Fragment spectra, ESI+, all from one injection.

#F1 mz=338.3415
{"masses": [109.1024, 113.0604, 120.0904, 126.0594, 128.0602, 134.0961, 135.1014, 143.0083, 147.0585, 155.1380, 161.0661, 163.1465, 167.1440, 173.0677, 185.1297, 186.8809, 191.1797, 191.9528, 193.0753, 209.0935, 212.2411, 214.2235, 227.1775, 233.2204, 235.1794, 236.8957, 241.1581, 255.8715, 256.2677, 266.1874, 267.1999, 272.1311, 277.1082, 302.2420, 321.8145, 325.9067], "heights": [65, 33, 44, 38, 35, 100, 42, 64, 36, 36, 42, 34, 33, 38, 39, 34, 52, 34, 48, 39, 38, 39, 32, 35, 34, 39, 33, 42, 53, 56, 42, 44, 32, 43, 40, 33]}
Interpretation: Tentative composition C22H44NO+. RT 798 s.

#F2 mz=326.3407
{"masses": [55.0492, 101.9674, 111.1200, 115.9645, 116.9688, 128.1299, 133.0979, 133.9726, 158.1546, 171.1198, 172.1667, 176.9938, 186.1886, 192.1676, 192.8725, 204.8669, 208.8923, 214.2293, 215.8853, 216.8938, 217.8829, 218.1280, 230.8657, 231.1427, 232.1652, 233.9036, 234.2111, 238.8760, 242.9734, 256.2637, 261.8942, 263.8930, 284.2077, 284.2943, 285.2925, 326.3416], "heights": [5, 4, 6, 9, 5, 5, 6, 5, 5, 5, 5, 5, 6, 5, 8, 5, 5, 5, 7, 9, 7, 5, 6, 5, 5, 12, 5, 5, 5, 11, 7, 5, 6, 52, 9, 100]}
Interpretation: Tentative composition C21H44NO+. RT 803 s.

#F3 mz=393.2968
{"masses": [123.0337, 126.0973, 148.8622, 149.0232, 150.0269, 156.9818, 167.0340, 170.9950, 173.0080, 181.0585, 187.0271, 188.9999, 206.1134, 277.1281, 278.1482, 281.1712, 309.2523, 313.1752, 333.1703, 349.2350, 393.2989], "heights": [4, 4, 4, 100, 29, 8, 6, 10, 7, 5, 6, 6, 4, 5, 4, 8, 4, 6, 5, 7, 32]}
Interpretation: Tentative composition C24H41O4+. This scan alone may not settle the call. Estimated probability 0.63. RT 803 s.
Peaks:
- m/z 393.2989 C24H41O4+ (precursor)
- m/z 349.2350 C21H33O4+ (C3H8 lost)
- m/z 167.0340 C8H7O4+
- m/z 149.0232 C8H5O3+

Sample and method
Organisms in the study include: Homo sapiens, Rattus norvegicus
Instrument: maXis
Preparation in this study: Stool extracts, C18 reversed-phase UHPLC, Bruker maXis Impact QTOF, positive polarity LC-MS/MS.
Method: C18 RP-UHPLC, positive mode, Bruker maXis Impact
Material: stool
Study: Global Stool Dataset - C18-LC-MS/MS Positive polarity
